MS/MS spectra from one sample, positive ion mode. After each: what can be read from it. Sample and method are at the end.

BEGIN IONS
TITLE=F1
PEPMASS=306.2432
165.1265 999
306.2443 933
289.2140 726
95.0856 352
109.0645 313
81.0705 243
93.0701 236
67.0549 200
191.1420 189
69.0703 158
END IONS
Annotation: Ion formula probably C19H32NO2+.
Peaks:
- 67.0549 C5H7+
- 69.0703 C5H9+
- 81.0705 C6H9+
- 93.0701 C7H9+
- 95.0856 C7H11+
- 109.0645 C7H9O+
- 306.2443 C19H32NO2+ (precursor)

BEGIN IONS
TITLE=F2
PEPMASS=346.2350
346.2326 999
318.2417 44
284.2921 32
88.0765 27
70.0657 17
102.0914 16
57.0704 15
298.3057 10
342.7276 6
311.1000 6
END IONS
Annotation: Losses from the precursor: CO to 318.2417. Fragments with one fitting formula: 102.0914 C5H12NO+, 88.0765 C4H10NO+, 70.0657 C4H8N+, 57.0704 C4H9+. Often a marker: 70.0657 (proline immonium); isomers are possible. Formula: undetermined. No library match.

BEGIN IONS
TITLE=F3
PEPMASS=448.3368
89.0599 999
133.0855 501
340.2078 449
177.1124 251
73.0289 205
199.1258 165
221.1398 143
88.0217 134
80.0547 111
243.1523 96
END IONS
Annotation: Fragments with one fitting formula: 89.0599 C4H9O2+, 73.0289 C3H5O2+. Often a marker: 89.0599 (polyethylene glycol unit); isomers are possible. Formula: undetermined. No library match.

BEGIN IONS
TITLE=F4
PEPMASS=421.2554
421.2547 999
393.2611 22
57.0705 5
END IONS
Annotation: Likely formula C22H38O6 ([M+Na]+, ion C22H38NaO6+). This ion alone may not settle the call.
Peaks:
- 57.0705 C4H9+
- 393.2611 C21H38NaO5+ (CO lost)
- 421.2547 C22H38NaO6+ (precursor)

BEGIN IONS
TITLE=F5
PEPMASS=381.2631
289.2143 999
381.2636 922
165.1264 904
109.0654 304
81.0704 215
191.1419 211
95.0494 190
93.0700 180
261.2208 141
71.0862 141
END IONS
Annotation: Composition C22H37O5+; not identified further.
Peaks:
- 71.0862 C5H11+
- 81.0704 C6H9+
- 93.0700 C7H9+
- 95.0494 C6H7O+
- 109.0654 C7H9O+
- 261.2208 C18H29O+
- 381.2636 C22H37O5+ (precursor)

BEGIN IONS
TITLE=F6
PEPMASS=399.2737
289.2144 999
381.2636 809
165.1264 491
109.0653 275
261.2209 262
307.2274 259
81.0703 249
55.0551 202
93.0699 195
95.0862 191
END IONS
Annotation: Likely formula C22H38O6 ([M+H]+, ion C22H39O6+).
Peaks:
- 55.0551 C4H7+
- 81.0703 C6H9+
- 93.0699 C7H9+
- 95.0862 C7H11+
- 109.0653 C7H9O+
- 261.2209 C18H29O+
- 307.2274 C19H31O3+ (C3H8O3 lost)
- 381.2636 C22H37O5+ (H2O lost)

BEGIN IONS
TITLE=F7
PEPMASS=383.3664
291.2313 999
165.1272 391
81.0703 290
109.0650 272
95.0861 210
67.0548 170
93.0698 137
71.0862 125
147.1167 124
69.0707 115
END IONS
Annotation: Fragments with one fitting formula: 147.1167 C11H15+, 109.0650 C7H9O+, 95.0861 C7H11+, 93.0698 C7H9+, 81.0703 C6H9+, 71.0862 C5H11+, 69.0707 C5H9+, 67.0548 C5H7+. Formula: undetermined. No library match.

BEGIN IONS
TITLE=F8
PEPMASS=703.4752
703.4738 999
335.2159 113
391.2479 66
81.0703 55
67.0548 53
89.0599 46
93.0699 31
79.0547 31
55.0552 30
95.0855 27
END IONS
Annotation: Composition C39H68NaO9+; not identified further. Class: Glycerolipids.
Peaks:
- 55.0552 C4H7+
- 67.0548 C5H7+
- 79.0547 C6H7+
- 81.0703 C6H9+
- 93.0699 C7H9+
- 95.0855 C7H11+
- 391.2479 C23H35O5+
- 703.4738 C39H68NaO9+ (precursor)

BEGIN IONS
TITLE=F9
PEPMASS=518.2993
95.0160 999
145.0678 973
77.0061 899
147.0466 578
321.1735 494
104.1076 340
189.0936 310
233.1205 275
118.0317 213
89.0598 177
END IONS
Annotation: Fragments with one fitting formula: 104.1076 C5H14NO+, 89.0598 C4H9O2+. Often a marker: 104.1076 (choline), 89.0598 (polyethylene glycol unit); isomers are possible. Formula: undetermined. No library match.

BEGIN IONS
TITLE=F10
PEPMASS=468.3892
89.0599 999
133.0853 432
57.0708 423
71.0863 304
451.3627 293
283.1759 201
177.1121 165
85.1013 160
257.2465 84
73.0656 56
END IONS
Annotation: Tentatively Hexaethylene glycol monododecyl ether, CCCCCCCCCCCCOCCOCCOCCOCCOCCOCCO or a related isomer (C24H50O7, [M+NH4]+). Class: Organooxygen compounds.
Peaks:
- 57.0708 C4H9+
- 71.0863 C5H11+
- 73.0656 C4H9O+
- 85.1013 C6H13+
- 283.1759 C12H27O7+
- 451.3627 C24H51O7+ (NH3 lost)
Chance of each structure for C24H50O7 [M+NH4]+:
- 0.57 Hexaethylene glycol monododecyl ether, CCCCCCCCCCCCOCCOCCOCCOCCOCCOCCO
- 0.43 other

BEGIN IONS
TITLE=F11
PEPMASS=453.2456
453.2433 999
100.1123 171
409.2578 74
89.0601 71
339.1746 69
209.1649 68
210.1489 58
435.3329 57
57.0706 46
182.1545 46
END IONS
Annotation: Losses from the precursor: CO2 to 409.2578. Fragments with one fitting formula: 100.1123 C6H14N+, 89.0601 C4H9O2+, 57.0706 C4H9+. Often a marker: 89.0601 (polyethylene glycol unit); isomers are possible. Formula: undetermined. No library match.

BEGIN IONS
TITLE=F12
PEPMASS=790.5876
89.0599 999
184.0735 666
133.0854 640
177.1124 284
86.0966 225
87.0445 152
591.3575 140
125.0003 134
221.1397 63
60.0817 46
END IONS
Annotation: Fragments with one fitting formula: 89.0599 C4H9O2+, 87.0445 C4H7O2+, 86.0966 C5H12N+. Often a marker: 89.0599 (polyethylene glycol unit); isomers are possible. Formula: undetermined. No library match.

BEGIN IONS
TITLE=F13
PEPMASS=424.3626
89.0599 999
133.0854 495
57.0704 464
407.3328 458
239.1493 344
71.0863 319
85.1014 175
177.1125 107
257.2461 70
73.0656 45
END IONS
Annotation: Likely Laureth-5, CCCCCCCCCCCCOCCOCCOCCOCCOCCO or a close isomer (C22H46O6, [M+NH4]+). Class: Organooxygen compounds.
Peaks:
- 57.0704 C4H9+
- 71.0863 C5H11+
- 73.0656 C4H9O+
- 85.1014 C6H13+
- 239.1493 C10H23O6+
Chance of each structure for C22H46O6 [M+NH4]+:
- 0.74 Laureth-5, CCCCCCCCCCCCOCCOCCOCCOCCOCCO
- 0.26 other

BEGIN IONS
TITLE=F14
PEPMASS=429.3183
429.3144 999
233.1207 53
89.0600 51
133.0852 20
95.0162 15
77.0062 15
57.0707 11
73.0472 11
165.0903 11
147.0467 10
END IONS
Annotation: Fragments with one fitting formula: 89.0600 C4H9O2+. Often a marker: 89.0600 (polyethylene glycol unit); isomers are possible. Formula: undetermined. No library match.

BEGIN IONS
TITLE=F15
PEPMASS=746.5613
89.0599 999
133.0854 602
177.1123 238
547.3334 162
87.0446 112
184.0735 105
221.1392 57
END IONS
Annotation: Ion formula probably C37H80NO13+. Class: Organooxygen compounds.
Peaks:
- 87.0446 C4H7O2+
- 89.0599 C4H9O2+
- 133.0854 C6H13O3+
- 177.1123 C8H17O4+
- 184.0735 C9H12O4+•
- 221.1392 C10H21O5+
- 547.3334 C24H51O13+
Chance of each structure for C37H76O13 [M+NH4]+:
- 0.16 CCCCCCCCCCCCCOCCOCCOCCOCCOCCOCCOCCOCCOCCOCCOCCOCCO
- 0.06 CCCCCCCCCCCC(C)OCCOCCOCCOCCOCCOCCOCCOCCOCCOCCOCCOCCO (in silico)
- 0.78 other

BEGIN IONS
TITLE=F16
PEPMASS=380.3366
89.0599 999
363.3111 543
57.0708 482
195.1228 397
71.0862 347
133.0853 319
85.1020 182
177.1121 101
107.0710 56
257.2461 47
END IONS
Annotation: Likely 3,6,9,12-Tetraoxatetracosan-1-ol, CCCCCCCCCCCCOCCOCCOCCOCCO or a close isomer (C20H42O5, [M+NH4]+). Class: Organooxygen compounds.
Peaks:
- 57.0708 C4H9+
- 71.0862 C5H11+
- 85.1020 C6H13+
- 107.0710 C4H11O3+
- 195.1228 C8H19O5+
- 363.3111 C20H43O5+ (NH3 lost)
Chance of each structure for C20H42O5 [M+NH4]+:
- 0.79 3,6,9,12-Tetraoxatetracosan-1-ol, CCCCCCCCCCCCOCCOCCOCCOCCO
- 0.05 2-[2-[2-[2-(5-methylundecoxy)ethoxy]ethoxy]ethoxy]ethanol, CCCCCCC(C)CCCCOCCOCCOCCOCCO
- 0.16 other

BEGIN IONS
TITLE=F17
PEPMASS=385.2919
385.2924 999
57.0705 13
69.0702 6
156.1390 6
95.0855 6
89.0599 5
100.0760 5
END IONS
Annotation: Likely 3,6,9,12-Tetraoxatetracosan-1-ol, CCCCCCCCCCCCOCCOCCOCCOCCO or a close isomer (C20H42O5, [M+Na]+). Class: Organooxygen compounds. This ion alone may not settle the call.
Peaks:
- 57.0705 C4H9+
- 69.0702 C5H9+
- 95.0855 C7H11+
- 385.2924 C20H42NaO5+ (precursor)

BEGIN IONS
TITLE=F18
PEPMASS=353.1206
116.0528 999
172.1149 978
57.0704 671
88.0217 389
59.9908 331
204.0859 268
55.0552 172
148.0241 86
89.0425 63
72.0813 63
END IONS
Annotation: Fragments with one fitting formula: 72.0813 C4H10N+, 57.0704 C4H9+. Formula: undetermined. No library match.

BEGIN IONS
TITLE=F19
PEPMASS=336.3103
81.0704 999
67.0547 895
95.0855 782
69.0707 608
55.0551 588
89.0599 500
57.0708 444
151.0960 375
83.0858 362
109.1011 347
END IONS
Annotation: Likely formula C18H38O4 ([M+NH4]+, ion C18H42NO4+).
Peaks:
- 55.0551 C4H7+
- 57.0708 C4H9+
- 67.0547 C5H7+
- 69.0707 C5H9+
- 81.0704 C6H9+
- 83.0858 C6H11+
- 95.0855 C7H11+
- 109.1011 C8H13+
- 151.0960 C6H15O4+

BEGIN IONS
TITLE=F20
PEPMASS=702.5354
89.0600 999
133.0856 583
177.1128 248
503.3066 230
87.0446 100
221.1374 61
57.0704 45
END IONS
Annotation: Likely formula C35H72O12 ([M+NH4]+, ion C35H76NO12+). Class: Organooxygen compounds.
Peaks:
- 57.0704 C4H9+
- 87.0446 C4H7O2+
- 89.0600 C4H9O2+
- 133.0856 C6H13O3+
- 177.1128 C8H17O4+
- 503.3066 C22H47O12+
Chance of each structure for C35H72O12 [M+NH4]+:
- 0.46 CCCCCCCCCCCCCOCCOCCOCCOCCOCCOCCOCCOCCOCCOCCOCCO
- 0.04 CC(C)CCCCCCCCCCOCCOCCOCCOCCOCCOCCOCCOCCOCCOCCOCCO
- 0.50 other

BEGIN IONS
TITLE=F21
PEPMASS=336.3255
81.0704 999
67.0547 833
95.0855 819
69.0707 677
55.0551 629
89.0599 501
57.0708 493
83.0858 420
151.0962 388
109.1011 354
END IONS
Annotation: Tentatively the lipid FA 22:2 amide (C22H41NO, [M+H]+).
Peaks:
- 55.0551 C4H7+
- 57.0708 C4H9+
- 67.0547 C5H7+
- 69.0707 C5H9+
- 81.0704 C6H9+
- 83.0858 C6H11+
- 95.0855 C7H11+
- 109.1011 C8H13+

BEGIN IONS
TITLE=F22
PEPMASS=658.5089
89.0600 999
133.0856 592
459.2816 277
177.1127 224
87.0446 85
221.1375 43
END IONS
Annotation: Likely formula C33H68O11 ([M+NH4]+, ion C33H72NO11+). Class: Organooxygen compounds.
Peaks:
- 87.0446 C4H7O2+
- 89.0600 C4H9O2+
- 133.0856 C6H13O3+
- 177.1127 C8H17O4+
- 459.2816 C20H43O11+
Chance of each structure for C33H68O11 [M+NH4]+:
- 0.23 C13-Alcohol-10-ethoxylate, CCCCCCCCCCCCCOCCOCCOCCOCCOCCOCCOCCOCCOCCOCCO
- 0.20 CCCCCCCCCCCC(C)OCCOCCOCCOCCOCCOCCOCCOCCOCCOCCO
- 0.05 CC(C)CCCCCCCCCCOCCOCCOCCOCCOCCOCCOCCOCCOCCOCCO
- 0.52 other

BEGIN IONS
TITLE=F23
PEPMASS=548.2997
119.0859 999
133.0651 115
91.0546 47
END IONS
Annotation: Candidate ion formulas, none certain: C33H42NO6+ (score 0.80, explains 91%). Assuming C33H42NO6+: main product ions: 133.0651 C9H9O+, 119.0859 C9H11+, 91.0546 C7H7+. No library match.

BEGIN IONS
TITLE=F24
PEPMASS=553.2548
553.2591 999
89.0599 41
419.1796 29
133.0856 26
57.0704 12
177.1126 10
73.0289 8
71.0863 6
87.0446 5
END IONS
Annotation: Fragments with one fitting formula: 89.0599 C4H9O2+, 87.0446 C4H7O2+, 73.0289 C3H5O2+, 71.0863 C5H11+, 57.0704 C4H9+. Often a marker: 89.0599 (polyethylene glycol unit); isomers are possible. Formula: undetermined. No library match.

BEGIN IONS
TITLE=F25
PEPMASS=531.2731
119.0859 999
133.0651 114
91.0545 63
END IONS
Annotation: Candidate ion formulas, none certain: C33H39O6+ (score 0.74, explains 100%); C25H43N2O8S+ (score 0.10, explains 100%). Assuming C33H39O6+: peaks explained: 133.0651 C9H9O+, 119.0859 C9H11+, 91.0545 C7H7+. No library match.

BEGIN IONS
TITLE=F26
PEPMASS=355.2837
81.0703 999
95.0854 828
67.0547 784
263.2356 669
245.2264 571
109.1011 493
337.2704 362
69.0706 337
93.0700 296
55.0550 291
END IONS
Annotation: Likely formula C21H38O4 ([M+H]+, ion C21H39O4+).
Peaks:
- 55.0550 C4H7+
- 67.0547 C5H7+
- 69.0706 C5H9+
- 81.0703 C6H9+
- 93.0700 C7H9+
- 95.0854 C7H11+
- 109.1011 C8H13+
- 245.2264 C18H29+

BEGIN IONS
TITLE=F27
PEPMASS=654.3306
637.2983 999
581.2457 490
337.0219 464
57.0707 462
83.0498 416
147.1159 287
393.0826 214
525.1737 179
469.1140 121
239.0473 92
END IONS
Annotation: Ion formula probably C33H54NO8P2+.

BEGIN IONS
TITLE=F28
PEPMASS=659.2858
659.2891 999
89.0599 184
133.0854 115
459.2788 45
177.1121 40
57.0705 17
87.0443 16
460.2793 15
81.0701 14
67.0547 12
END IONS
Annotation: Ion formula probably C33H50NaO8P2+. This ion alone may not settle the call.
Peaks:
- 57.0705 C4H9+
- 67.0547 C5H7+
- 81.0701 C6H9+
- 87.0443 C4H7O2+
- 659.2891 C33H50NaO8P2+ (precursor)

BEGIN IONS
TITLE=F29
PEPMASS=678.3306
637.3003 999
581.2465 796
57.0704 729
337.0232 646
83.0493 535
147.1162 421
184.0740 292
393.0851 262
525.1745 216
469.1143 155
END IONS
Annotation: Fragments with one fitting formula: 83.0493 C5H7O+, 57.0704 C4H9+. Formula: undetermined. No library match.

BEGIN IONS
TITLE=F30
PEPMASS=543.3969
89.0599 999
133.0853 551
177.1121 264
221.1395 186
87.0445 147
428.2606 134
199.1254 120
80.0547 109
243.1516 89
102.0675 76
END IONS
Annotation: Fragments with one fitting formula: 89.0599 C4H9O2+, 87.0445 C4H7O2+. Often a marker: 89.0599 (polyethylene glycol unit); isomers are possible. Formula: undetermined. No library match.
